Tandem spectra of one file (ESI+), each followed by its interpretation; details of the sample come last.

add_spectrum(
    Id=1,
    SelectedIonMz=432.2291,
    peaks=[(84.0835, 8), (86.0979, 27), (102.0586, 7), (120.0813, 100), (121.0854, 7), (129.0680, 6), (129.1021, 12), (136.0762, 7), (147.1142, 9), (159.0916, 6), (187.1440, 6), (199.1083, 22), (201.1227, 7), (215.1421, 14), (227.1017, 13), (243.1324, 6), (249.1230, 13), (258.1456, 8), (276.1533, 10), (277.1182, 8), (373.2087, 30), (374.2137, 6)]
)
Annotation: Small ions: 136.0762 C8H10NO+, 120.0813 C8H10N+. Formula: undetermined. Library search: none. tR 202 s.

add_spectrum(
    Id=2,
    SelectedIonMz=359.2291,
    peaks=[(72.0834, 14), (84.0461, 18), (84.0837, 11), (86.0977, 81, "C5H12N+"), (101.0718, 14, "C4H9N2O+"), (110.0724, 16, "C5H8N3+"), (118.0871, 23, "C5H12NO2+"), (120.0809, 14, "C8H10N+"), (131.1190, 28, "C6H15N2O+"), (136.0763, 10, "C8H10NO+"), (138.0926, 9, "C8H12NO+"), (166.0844, 9), (182.1309, 13), (183.1137, 56, "C9H15N2O2+"), (201.1253, 10), (208.0938, 10, "C6H14N3O5+"), (214.1565, 10, "C10H20N3O2+"), (215.1399, 10, "C10H19N2O3+"), (228.1341, 100), (229.1187, 41, "C10H17N2O4+"), (242.1511, 10, "C11H20N3O3+"), (246.1462, 11, "C10H20N3O4+")]
)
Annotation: Ion C16H31N4O5+, likely [M+H]+ of C16H30N4O5; structure open. Likely class: Carboxylic acids and derivatives. Estimated probability 0.99. tR 190 s.
Chance of each structure for C16H30N4O5 [M+H]+: 0.19 Ile-Gln-Val, CCC(C)C(N)C(=O)NC(CCC(N)=O)C(=O)NC(C(=O)O)C(C)C; 0.09 Leu-Gln-Val, CC(C)CC(N)C(=O)NC(CCC(N)=O)C(=O)NC(C(=O)O)C(C)C; 0.72 something else

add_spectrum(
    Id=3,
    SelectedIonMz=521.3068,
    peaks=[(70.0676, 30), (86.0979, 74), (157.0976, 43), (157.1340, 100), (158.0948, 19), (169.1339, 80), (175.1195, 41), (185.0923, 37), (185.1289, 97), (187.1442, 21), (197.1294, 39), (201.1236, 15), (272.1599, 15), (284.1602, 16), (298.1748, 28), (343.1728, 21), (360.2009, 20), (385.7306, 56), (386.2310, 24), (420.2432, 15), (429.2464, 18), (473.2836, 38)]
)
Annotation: Small ions: 169.1339 C9H17N2O+, 157.1340 C8H17N2O+, 157.0976 C7H13N2O2+. Formula: undetermined. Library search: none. tR 208 s.

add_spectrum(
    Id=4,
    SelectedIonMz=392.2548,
    peaks=[(84.0830, 5), (86.0980, 47), (87.1014, 4), (103.0555, 5, "C8H7+"), (110.0733, 3), (120.0812, 100, "C8H10N+"), (121.0850, 12), (130.0656, 6, "C9H8N+"), (159.0929, 4), (166.0879, 4), (188.0711, 4), (199.1828, 10), (233.1658, 16, "C14H21N2O+"), (253.0759, 3), (279.1714, 16, "C15H23N2O3+"), (355.0751, 6), (373.0837, 5), (375.0796, 3)]
)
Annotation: [M+H]+ of C21H33N3O4; a weak lead is Leu-Ile-Phe, CCC(C)C(NC(=O)C(N)CC(C)C)C(=O)NC(Cc1ccccc1)C(=O)O or something close to it. Estimated probability 0.52. tR 243 s.
Chance of each structure for C21H33N3O4 [M+H]+: 0.23 Leu-Leu-Phe, CC(C)CC(N)C(=O)NC(CC(C)C)C(=O)NC(Cc1ccccc1)C(=O)O; 0.04 Ile-Leu-Phe, CCC(C)C(N)C(=O)NC(CC(C)C)C(=O)NC(Cc1ccccc1)C(=O)O; 0.03 Leu-Ile-Phe, CCC(C)C(NC(=O)C(N)CC(C)C)C(=O)NC(Cc1ccccc1)C(=O)O; 0.70 something else

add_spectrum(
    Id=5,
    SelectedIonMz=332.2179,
    peaks=[(60.0463, 3), (86.0976, 38, "C5H12N+"), (87.1004, 3), (110.0731, 3), (121.0658, 5, "C8H9O+"), (128.1076, 11, "C7H14NO+"), (132.0998, 3), (173.1286, 100, "C8H17N2O2+"), (174.1325, 8), (201.1234, 6, "C9H17N2O3+"), (245.1865, 5, "C12H25N2O3+ (C3H5NO2 lost)")]
)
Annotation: Ion C15H30N3O5+, likely [M+H]+ of C15H29N3O5; structure open. Likely class: Carboxylic acids and derivatives. This scan alone may not settle the call. Estimated probability 0.90. tR 213 s.
Chance of each structure for C15H29N3O5 [M+H]+: 0.06 Ser-Leu-Leu, CC(C)CC(NC(=O)C(CC(C)C)NC(=O)C(N)CO)C(=O)O; 0.04 Ser-Leu-Ile, CCC(C)C(NC(=O)C(CC(C)C)NC(=O)C(N)CO)C(=O)O; 0.04 Ser-Ile-Ile, CCC(C)C(NC(=O)C(NC(=O)C(N)CO)C(C)CC)C(=O)O; 0.03 Ser-Ile-Leu, CCC(C)C(NC(=O)C(N)CO)C(=O)NC(CC(C)C)C(=O)O; 0.83 something else

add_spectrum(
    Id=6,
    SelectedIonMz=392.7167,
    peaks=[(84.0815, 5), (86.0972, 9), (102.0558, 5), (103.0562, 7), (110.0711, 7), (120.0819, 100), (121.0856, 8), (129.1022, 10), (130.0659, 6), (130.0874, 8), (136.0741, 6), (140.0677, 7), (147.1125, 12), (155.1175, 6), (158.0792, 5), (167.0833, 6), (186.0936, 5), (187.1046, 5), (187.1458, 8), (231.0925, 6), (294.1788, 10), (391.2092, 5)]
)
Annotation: Small ions: 130.0659 C9H8N+, 102.0558 C4H8NO2+, 86.0972 C5H12N+, 84.0815 C5H10N+. Formula: undetermined. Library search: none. tR 227 s.

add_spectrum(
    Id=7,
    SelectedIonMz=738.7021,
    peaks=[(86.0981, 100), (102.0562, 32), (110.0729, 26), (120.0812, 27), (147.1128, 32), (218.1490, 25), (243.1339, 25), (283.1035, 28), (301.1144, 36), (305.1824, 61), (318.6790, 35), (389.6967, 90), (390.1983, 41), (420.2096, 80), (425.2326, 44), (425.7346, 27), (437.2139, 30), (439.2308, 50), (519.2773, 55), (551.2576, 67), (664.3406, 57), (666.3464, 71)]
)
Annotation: Small ions: 120.0812 C8H10N+. Formula: undetermined. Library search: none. tR 225 s.

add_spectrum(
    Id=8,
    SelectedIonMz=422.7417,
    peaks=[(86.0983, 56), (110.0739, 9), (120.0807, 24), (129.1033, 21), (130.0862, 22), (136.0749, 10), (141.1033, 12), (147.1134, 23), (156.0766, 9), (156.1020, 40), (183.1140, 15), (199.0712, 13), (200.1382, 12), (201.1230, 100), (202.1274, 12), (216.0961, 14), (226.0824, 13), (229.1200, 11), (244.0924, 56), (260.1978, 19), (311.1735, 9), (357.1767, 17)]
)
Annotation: Small ions: 147.1134 C6H15N2O2+, 141.1033 C7H13N2O+, 129.1033 C6H13N2O+, 120.0807 C8H10N+. Formula: undetermined. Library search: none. tR 222 s.

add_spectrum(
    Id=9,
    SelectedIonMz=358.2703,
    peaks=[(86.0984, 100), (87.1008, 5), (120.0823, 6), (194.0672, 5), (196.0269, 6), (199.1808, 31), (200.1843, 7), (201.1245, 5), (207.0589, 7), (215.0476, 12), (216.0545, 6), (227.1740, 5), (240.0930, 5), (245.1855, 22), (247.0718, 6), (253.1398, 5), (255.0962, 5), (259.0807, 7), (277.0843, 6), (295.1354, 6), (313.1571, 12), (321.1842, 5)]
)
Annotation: The ion is C18H36N3O4+. This scan alone may not settle the call. Some main peaks are unassigned, so the spectrum may be mixed. tR 232 s.

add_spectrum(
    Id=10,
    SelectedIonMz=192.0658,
    peaks=[(118.0654, 7, "C8H8N+ (C2H2O3 lost)"), (128.0502, 46, "C9H6N+ (CH2O2 + H2O lost)"), (132.0448, 14, "C8H6NO+ from *C1C(O)=Nc2ccccc21"), (146.0604, 100, "C9H8NO+ (CH2O2 lost)"), (147.0644, 8)]
)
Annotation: Likely (2-oxo-2,3-dihydro-1H-indol-3-yl)acetic acid, O=C(O)CC1C(O)=Nc2ccccc21 (C10H9NO3, [M+H]+). Likely class: Indoles and derivatives. Estimated probability 0.88. tR 199 s.
Chance of each structure for C10H9NO3 [M+H]+: 0.88 (2-oxo-2,3-dihydro-1H-indol-3-yl)acetic acid, O=C(O)CC1C(O)=Nc2ccccc21; 0.12 something else

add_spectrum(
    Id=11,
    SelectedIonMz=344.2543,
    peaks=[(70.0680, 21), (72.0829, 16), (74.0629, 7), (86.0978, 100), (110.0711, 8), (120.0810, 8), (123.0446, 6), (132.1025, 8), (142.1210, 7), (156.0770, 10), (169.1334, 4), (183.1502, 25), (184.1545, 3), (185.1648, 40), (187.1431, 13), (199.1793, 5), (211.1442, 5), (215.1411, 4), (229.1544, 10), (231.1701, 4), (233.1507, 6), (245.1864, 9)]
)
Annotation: Ion C17H34N3O4+, likely [M+H]+ of C17H33N3O4; structure open. tR 215 s.

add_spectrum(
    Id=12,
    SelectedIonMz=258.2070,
    peaks=[(81.0710, 6, "C6H9+"), (95.0879, 4), (222.1853, 39, "C14H24NO+ (2 H2O lost)"), (223.1882, 4), (234.9512, 12), (240.1962, 100, "C14H26NO2+ (H2O lost)"), (241.1965, 8), (252.9571, 4), (258.2069, 37, "C14H28NO3+ (precursor)")]
)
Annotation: Ion C14H28NO3+, likely [M+H]+ of C14H27NO3; structure open. This scan alone may not settle the call. Estimated probability 0.79. tR 207 s.
Chance of each structure for C14H27NO3 [M+H]+: 0.10 CC1NC(CCCCCCCC(=O)O)CCC1O; 0.90 something else

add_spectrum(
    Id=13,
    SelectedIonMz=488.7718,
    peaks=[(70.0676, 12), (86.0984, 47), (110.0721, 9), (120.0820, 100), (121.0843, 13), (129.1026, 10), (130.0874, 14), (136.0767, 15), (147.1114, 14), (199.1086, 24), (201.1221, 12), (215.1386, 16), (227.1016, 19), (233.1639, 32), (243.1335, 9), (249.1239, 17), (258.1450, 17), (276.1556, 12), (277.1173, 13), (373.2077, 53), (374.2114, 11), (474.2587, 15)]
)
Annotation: Small ions: 136.0767 C8H10NO+, 129.1026 C6H13N2O+, 110.0721 C5H8N3+. Formula: undetermined. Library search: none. tR 223 s.

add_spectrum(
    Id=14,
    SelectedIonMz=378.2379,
    peaks=[(70.0669, 15), (72.0837, 10), (86.0974, 57, "C5H12N+"), (91.0562, 6), (110.0729, 7), (120.0810, 100, "C8H10N+"), (121.0867, 7), (130.0848, 8), (166.0865, 8, "C9H12NO2+"), (172.1151, 17), (173.1262, 7), (185.1648, 12, "C10H21N2O+"), (193.1254, 7), (217.1377, 32), (219.1507, 7, "C13H19N2O+"), (233.1654, 9, "C14H21N2O+"), (246.0888, 7), (263.1388, 10), (265.1587, 6), (279.1739, 6), (313.1517, 12), (337.1084, 6)]
)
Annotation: [M+H]+ of C20H31N3O4; a weak lead is Phe-Leu-Val, CC(C)CC(NC(=O)C(N)Cc1ccccc1)C(=O)NC(C(=O)O)C(C)C or something close to it. Estimated probability 0.52. tR 230 s.

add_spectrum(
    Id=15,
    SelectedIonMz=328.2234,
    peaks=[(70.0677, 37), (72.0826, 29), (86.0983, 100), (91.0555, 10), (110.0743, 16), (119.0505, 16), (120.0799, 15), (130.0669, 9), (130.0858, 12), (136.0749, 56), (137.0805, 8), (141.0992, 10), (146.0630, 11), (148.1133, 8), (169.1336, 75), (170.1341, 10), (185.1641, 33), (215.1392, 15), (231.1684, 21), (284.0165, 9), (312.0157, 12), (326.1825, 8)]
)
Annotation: The ion is C16H30N3O4+. This scan alone may not settle the call. tR 200 s.

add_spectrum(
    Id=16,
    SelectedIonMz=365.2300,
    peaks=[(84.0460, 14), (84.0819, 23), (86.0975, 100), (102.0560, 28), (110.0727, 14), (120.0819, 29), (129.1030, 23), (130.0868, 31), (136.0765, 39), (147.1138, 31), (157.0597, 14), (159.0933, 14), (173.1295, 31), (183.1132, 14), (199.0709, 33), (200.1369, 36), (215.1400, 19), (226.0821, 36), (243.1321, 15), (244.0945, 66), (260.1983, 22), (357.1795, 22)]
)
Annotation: Small ions: 173.1295 C8H17N2O2+, 147.1138 C6H15N2O2+, 136.0765 C8H10NO+, 130.0868 C6H12NO2+, 129.1030 C6H13N2O+. Formula: undetermined. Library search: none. tR 200 s.

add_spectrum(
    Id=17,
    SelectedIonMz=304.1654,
    peaks=[(70.0694, 7), (72.0829, 20), (84.0820, 9, "C5H10N+"), (86.0983, 15), (110.0752, 6), (118.0669, 6), (120.0803, 6, "C8H10N+"), (123.0436, 6), (130.0659, 19, "C9H8N+"), (132.0808, 42, "C9H10N+"), (133.0858, 6), (142.0667, 8), (143.1195, 9), (144.0821, 28, "C10H10N+"), (146.0611, 35, "C9H8NO+"), (159.0928, 100, "C10H11N2+"), (160.0758, 6, "C10H10NO+"), (160.0975, 8), (170.0596, 22), (188.0704, 55, "C11H10NO2+"), (189.0768, 10), (205.0957, 12)]
)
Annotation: [M+H]+ of C16H21N3O3; a weak lead is Val-trp, CC(C)C(N)C(=O)NC(Cc1c[nH]c2ccccc12)C(=O)O or something close to it. Likely class: Carboxylic acids and derivatives. Estimated probability 0.60. tR 195 s.
Chance of each structure for C16H21N3O3 [M+H]+: 0.60 Val-trp, CC(C)C(N)C(=O)NC(Cc1c[nH]c2ccccc12)C(=O)O; 0.07 2-(2-aminopentanoylamino)-3-(1H-indol-3-yl)propanoic acid, CCCC(N)C(=O)NC(Cc1c[nH]c2ccccc12)C(=O)O; 0.04 tryptophylvaline, CC(C)C(NC(=O)C(N)Cc1c[nH]c2ccccc12)C(=O)O; 0.29 something else

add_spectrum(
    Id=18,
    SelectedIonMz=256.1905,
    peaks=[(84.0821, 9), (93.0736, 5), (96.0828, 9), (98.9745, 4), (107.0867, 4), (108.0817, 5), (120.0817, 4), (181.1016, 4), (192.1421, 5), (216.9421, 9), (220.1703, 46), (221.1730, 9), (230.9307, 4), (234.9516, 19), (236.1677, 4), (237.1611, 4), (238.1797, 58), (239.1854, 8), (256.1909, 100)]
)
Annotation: The ion is C14H26NO3+. This scan alone may not settle the call. tR 189 s.

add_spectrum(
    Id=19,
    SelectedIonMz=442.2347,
    peaks=[(72.0845, 4), (86.0982, 13), (120.0816, 64, "C8H10N+"), (121.0870, 6), (129.1050, 4), (130.0647, 4, "C9H8N+"), (136.0761, 100, "C8H10NO+"), (137.0800, 6), (147.1161, 4), (159.0928, 8, "C10H11N2+"), (173.1315, 5), (185.1644, 7), (201.1221, 5), (206.1181, 6, "C12H16NO2+"), (213.1690, 3), (215.1381, 4), (235.1156, 5), (245.1828, 4), (249.1597, 5), (283.1440, 10), (295.1631, 6), (361.1747, 4)]
)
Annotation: Ion C24H32N3O5+, likely [M+H]+ of C24H31N3O5; structure open. Likely class: Carboxylic acids and derivatives. Estimated probability 0.95. tR 241 s.
Chance of each structure for C24H31N3O5 [M+H]+: 0.09 Tyr-Phe-Leu, CC(C)CC(NC(=O)C(Cc1ccccc1)NC(=O)C(N)Cc1ccc(O)cc1)C(=O)O; 0.08 Phe-Tyr-Leu, CC(C)CC(NC(=O)C(Cc1ccc(O)cc1)NC(=O)C(N)Cc1ccccc1)C(=O)O; 0.06 Phe-Tyr-Ile, CCC(C)C(NC(=O)C(Cc1ccc(O)cc1)NC(=O)C(N)Cc1ccccc1)C(=O)O; 0.04 Tyr-Phe-Ile, CCC(C)C(NC(=O)C(Cc1ccccc1)NC(=O)C(N)Cc1ccc(O)cc1)C(=O)O; 0.73 something else

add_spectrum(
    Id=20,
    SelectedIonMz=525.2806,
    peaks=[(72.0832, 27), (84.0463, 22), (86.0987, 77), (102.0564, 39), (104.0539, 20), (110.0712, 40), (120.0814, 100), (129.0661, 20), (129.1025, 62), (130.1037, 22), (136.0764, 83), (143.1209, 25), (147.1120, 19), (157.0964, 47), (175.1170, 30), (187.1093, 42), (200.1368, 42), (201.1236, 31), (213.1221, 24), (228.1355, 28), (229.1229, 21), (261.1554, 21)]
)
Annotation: Small ions: 136.0764 C8H10NO+, 129.1025 C6H13N2O+, 129.0661 C5H9N2O2+, 120.0814 C8H10N+, 110.0712 C5H8N3+. Formula: undetermined. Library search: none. tR 219 s.

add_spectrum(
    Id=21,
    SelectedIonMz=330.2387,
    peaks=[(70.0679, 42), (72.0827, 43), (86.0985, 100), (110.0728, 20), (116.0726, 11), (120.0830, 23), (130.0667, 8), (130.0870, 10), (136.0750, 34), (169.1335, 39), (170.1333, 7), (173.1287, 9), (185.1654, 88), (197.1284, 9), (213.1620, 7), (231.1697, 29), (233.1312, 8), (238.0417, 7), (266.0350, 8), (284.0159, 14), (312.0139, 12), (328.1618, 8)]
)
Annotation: The ion is C16H32N3O4+. This scan alone may not settle the call. Some main peaks are unassigned, so the spectrum may be mixed. tR 200 s.

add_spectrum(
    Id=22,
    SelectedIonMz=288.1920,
    peaks=[(72.0832, 23), (86.0976, 36, "C5H12N+"), (111.0561, 6, "C5H7N2O+"), (116.9870, 6), (120.0817, 10, "C8H10N+"), (129.1022, 100, "C6H13N2O+"), (130.0761, 6), (132.1016, 6, "C6H14NO2+"), (143.1175, 22, "C7H15N2O+"), (157.0980, 6, "C7H13N2O2+"), (164.0568, 6), (186.0913, 65), (187.0941, 8), (286.1438, 26), (286.1900, 8)]
)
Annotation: Ion C13H26N3O4+, likely [M+H]+ of C13H25N3O4; structure open. This scan alone may not settle the call. Estimated probability 0.74. tR 191 s.
Chance of each structure for C13H25N3O4 [M+H]+: 0.11 Gly-Ile-Val, CCC(C)C(NC(=O)CN)C(=O)NC(C(=O)O)C(C)C; 0.08 Gly-Val-Ile, CCC(C)C(NC(=O)C(NC(=O)CN)C(C)C)C(=O)O; 0.07 Val-Gly-Ile, CCC(C)C(NC(=O)CNC(=O)C(N)C(C)C)C(=O)O; 0.03 Gly-Leu-Val, CC(C)CC(NC(=O)CN)C(=O)NC(C(=O)O)C(C)C; 0.71 something else

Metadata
Species: Mus musculus
Instrument: maXis
Preparation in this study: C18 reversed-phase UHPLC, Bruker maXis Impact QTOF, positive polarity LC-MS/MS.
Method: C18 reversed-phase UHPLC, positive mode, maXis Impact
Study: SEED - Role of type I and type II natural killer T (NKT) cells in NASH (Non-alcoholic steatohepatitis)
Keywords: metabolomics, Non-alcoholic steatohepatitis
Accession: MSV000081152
